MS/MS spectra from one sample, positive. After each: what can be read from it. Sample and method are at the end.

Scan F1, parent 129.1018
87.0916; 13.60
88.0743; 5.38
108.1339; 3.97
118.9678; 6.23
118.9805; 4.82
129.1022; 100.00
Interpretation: The ion is C6H13N2O+. This scan alone may not settle the call. Retention time: 14.6 min.
Annotated peaks: 87.0916 = C4H11N2+ (loss of C2H2O); 88.0743 = C4H10NO+ (loss of C2H3N); 129.1022 = C6H13N2O+ precursor

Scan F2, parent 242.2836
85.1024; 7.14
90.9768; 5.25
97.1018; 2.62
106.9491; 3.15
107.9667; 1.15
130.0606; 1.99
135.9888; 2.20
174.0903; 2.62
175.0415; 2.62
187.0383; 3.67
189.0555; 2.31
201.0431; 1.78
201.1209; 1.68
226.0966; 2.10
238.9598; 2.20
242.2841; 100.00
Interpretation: The ion is C16H36N+. Retention time: 14.6 min.

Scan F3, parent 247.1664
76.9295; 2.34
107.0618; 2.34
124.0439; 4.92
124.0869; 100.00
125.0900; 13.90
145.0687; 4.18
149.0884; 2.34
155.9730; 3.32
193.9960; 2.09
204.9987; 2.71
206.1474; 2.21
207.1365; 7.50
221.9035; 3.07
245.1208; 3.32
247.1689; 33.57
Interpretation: Ion formula probably C12H19N6+. This scan alone may not settle the call. Retention time: 14.6 min.
Annotated peaks: 124.0869 = C6H10N3+; 207.1365 = C9H15N6+ (loss of C3H4); 247.1689 = C12H19N6+ precursor

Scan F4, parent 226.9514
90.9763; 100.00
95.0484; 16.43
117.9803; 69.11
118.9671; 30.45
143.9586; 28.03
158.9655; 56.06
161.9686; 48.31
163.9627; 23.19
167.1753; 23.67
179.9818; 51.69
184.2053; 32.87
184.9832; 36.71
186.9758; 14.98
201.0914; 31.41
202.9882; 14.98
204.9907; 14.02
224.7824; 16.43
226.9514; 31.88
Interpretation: Likely inorganic or metal-containing ion. This scan alone may not settle the call. Retention time: 14.6 min.

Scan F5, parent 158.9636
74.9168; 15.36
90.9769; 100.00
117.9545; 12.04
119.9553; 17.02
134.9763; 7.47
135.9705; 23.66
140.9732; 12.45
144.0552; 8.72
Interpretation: Likely inorganic or metal-containing ion. This scan alone may not settle the call. Retention time: 14.6 min.

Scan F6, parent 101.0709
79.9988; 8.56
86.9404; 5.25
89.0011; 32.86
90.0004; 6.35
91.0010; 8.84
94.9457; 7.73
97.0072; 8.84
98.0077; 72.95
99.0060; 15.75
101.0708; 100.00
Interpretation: Ion formula probably C4H9N2O+. This scan alone may not settle the call. Much of the strong signal is not assigned to this ion. Retention time: 14.6 min.

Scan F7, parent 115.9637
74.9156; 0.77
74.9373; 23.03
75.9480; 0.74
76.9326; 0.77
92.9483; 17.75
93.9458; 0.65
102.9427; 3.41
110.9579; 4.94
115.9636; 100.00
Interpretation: Likely inorganic or metal-containing ion. Retention time: 14.7 min.

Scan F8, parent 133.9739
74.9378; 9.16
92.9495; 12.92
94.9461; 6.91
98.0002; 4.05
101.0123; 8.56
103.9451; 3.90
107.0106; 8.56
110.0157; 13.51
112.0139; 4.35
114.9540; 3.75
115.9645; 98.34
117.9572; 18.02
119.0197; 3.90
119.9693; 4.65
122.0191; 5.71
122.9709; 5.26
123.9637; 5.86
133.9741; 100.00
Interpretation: Likely inorganic or metal-containing ion. Retention time: 14.7 min.

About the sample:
Source: Citrus sinensis
Acquired on: maXis 4G
Preparation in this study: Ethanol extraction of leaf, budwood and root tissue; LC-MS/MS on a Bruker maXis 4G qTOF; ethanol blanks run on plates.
Sample metadata: material: Budwood; disease rating: 1.5; health: Survivor; extract: ethanol; setting: orchard grove; genotype: rootstock Sour Orange; strain: Parson Brown scion
Study: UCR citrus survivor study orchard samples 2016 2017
